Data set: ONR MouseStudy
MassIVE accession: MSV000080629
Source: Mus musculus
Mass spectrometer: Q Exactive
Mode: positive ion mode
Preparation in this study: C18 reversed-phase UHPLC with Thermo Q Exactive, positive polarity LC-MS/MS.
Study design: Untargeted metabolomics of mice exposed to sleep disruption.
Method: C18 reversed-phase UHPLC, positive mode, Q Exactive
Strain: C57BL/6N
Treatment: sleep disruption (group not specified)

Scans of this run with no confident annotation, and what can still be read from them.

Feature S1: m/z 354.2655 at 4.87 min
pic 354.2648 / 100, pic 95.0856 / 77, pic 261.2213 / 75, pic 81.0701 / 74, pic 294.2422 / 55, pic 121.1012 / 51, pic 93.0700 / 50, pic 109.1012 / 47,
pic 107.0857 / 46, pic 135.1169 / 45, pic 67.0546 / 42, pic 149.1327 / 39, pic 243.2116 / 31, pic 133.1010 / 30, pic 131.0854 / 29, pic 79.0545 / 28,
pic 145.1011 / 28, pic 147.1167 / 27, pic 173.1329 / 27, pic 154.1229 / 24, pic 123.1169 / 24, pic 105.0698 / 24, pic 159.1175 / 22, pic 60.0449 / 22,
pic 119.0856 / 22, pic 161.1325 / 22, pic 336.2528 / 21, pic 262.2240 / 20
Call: Ion formula probably C20H36NO4+.
Peak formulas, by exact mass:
- 354.2648: C20H36NO4+ precursor
- 336.2528: C20H34NO3+ loss of H2O
- 294.2422: C18H32NO2+ loss of C2H4O2
- 261.2213: C18H29O+ loss of C2H7NO3
- 243.2116: C18H27+ loss of C2H9NO4
- 173.1329: C13H17+ loss of C7H19NO4
- 161.1325: C12H17+ loss of C8H19NO4
- 159.1175: C12H15+ loss of C8H21NO4
- 154.1229: C9H16NO+
- 149.1327: C11H17+
- 147.1167: C11H15+
- 145.1011: C11H13+
- 135.1169: C10H15+
- 133.1010: C10H13+
- 131.0854: C10H11+
- 123.1169: C9H15+
- 121.1012: C9H13+
- 119.0856: C9H11+
- 109.1012: C8H13+
- 107.0857: C8H11+
- 105.0698: C8H9+
- 95.0856: C7H11+
- 93.0700: C7H9+
- 81.0701: C6H9+
- 79.0545: C6H7+
- 67.0546: C5H7+
- 60.0449: C2H6NO+

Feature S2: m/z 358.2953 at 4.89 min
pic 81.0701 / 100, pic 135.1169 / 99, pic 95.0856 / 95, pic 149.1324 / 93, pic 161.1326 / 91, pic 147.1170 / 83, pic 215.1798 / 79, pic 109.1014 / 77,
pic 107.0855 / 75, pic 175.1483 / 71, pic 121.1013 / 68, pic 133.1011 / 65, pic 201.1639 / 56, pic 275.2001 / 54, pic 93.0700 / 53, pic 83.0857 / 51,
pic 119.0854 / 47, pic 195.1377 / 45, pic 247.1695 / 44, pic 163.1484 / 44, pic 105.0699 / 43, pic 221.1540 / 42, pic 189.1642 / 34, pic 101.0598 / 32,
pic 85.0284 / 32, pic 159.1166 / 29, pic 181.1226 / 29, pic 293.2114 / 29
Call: C20H40NO4+; most likely C20H36O4 as [M+NH4]+. No structure assigned. A better scan would help confirm this.
Peak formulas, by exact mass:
- 195.1377: C12H19O2+ loss of C8H21NO2
- 189.1642: C14H21+ loss of C6H19NO4
- 181.1226: C11H17O2+ loss of C9H23NO2
- 175.1483: C13H19+ loss of C7H21NO4
- 163.1484: C12H19+ loss of C8H21NO4
- 161.1326: C12H17+ loss of C8H23NO4
- 159.1166: C12H15+ loss of C8H25NO4
- 149.1324: C11H17+
- 147.1170: C11H15+
- 135.1169: C10H15+
- 133.1011: C10H13+
- 121.1013: C9H13+
- 119.0854: C9H11+
- 109.1014: C8H13+
- 107.0855: C8H11+
- 105.0699: C8H9+
- 101.0598: C5H9O2+
- 95.0856: C7H11+
- 93.0700: C7H9+
- 85.0284: C4H5O2+
- 83.0857: C6H11+
- 81.0701: C6H9+

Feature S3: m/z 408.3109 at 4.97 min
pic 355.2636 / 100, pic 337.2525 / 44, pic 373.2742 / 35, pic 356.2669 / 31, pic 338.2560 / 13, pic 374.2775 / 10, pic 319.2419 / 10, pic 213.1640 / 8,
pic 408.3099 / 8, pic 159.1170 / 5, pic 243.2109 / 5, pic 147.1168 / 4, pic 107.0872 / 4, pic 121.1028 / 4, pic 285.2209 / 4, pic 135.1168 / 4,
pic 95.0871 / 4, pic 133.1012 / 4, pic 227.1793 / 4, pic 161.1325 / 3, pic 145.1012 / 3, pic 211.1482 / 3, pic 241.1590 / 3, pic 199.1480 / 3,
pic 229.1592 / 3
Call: Tentatively 7alpha-hydroxy-3-oxo-5beta-cholan-24-oate, CC(CCC(=O)O)C1CCC2C3C(O)CC4CC(=O)CCC4(C)C3CCC12C or a related isomer (C24H38O4, [M+NH4]+). Likely class: Steroids and steroid derivatives.
Ranked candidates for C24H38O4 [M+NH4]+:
- 0.30 Apocholic acid, CC(CCC(=O)O)C1CCC2=C3CCC4CC(O)CCC4(C)C3CC(O)C21C
- 0.12 7alpha-hydroxy-3-oxo-5beta-cholan-24-oate, CC(CCC(=O)O)C1CCC2C3C(O)CC4CC(=O)CCC4(C)C3CCC12C
- 0.58 something else
Peak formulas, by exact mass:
- 408.3099: C24H42NO4+ precursor
- 373.2742: C24H37O3+ loss of H2O + NH3
- 355.2636: C24H35O2+ loss of 2 H2O + NH3
- 337.2525: C24H33O+ loss of H9NO3
- 319.2419: C24H31+ loss of H11NO4
- 243.2109: C18H27+ loss of C6H15NO4
- 213.1640: C16H21+ loss of C8H21NO4
- 159.1170: C12H15+
- 147.1168: C11H15+
- 135.1168: C10H15+

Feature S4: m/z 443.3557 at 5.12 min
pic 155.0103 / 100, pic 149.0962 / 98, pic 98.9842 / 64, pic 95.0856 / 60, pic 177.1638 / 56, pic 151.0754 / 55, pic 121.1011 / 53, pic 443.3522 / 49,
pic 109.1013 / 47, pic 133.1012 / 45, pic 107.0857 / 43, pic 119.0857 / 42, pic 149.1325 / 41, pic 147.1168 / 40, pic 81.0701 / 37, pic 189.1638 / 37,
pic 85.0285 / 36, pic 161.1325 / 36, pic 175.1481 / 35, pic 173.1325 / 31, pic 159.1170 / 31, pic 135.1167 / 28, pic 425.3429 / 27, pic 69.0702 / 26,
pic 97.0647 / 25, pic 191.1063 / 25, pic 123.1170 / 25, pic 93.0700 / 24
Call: Ion formula probably C25H48NO5+. The selected precursor is its M+1 isotope peak.
